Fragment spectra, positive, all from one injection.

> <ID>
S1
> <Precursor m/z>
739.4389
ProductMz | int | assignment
67.054 | 0.012 | C5H7+
79.054 | 0.020 | C6H7+
85.029 | 0.013 | C4H5O2+
91.054 | 0.015 | C7H7+
97.029 | 0.017 | C5H5O2+
195.003 | 0.031 | 
211.206 | 0.018 | C14H27O+
285.243 | 0.055 | C17H33O3+
489.245 | 0.070 | C25H38NaO8+
490.250 | 0.018 | 
491.262 | 0.042 | C25H40NaO8+
681.412 | 0.019 | 
739.439 | 1.000 | precursor
Interpretation: Ion formula probably C41H64NaO10+. A better scan would help confirm this. RT = 1189 s

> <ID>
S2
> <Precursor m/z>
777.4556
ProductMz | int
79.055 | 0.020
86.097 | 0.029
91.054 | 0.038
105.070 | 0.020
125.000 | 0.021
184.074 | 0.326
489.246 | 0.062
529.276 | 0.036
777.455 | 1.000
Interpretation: Fragments with one fitting formula: 105.070 C8H9+, 91.054 C7H7+, 86.097 C5H12N+, 79.055 C6H7+. RT = 1200 s

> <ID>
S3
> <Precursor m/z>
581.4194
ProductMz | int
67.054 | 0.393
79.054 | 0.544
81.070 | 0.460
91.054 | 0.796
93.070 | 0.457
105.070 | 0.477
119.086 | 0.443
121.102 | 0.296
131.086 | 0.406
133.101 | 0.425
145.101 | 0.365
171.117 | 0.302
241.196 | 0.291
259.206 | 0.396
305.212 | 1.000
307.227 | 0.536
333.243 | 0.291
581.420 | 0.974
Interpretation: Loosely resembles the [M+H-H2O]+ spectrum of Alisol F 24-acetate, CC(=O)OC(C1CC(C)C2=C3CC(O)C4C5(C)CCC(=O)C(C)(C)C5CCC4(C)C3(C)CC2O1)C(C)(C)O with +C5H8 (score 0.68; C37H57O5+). Tentative formulas, best first: C37H57O5+ (score 0.88, explains 100%). Assuming C37H57O5+: fragment formulas: 333.243 C21H33O3+, 307.227 C19H31O3+, 305.212 C19H29O3+, 259.206 C18H27O+, 241.196 C18H25+, 171.117 C13H15+, 145.101 C11H13+, 133.101 C10H13+, 131.086 C10H11+, 121.102 C9H13+, 119.086 C9H11+, 105.070 C8H9+, 93.070 C7H9+, 91.054 C7H7+, 81.070 C6H9+, 79.054 C6H7+, 67.054 C5H7+. RT = 1212 s

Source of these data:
Organism or sample type: Pseudo-nitzschia multistriata
Acquired on: Bruker Daltonics maXis series
Sample: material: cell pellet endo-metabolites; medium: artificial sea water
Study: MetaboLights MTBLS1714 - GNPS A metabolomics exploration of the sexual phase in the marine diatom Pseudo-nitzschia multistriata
Keywords: GNPS Metabolomics MetaboLights
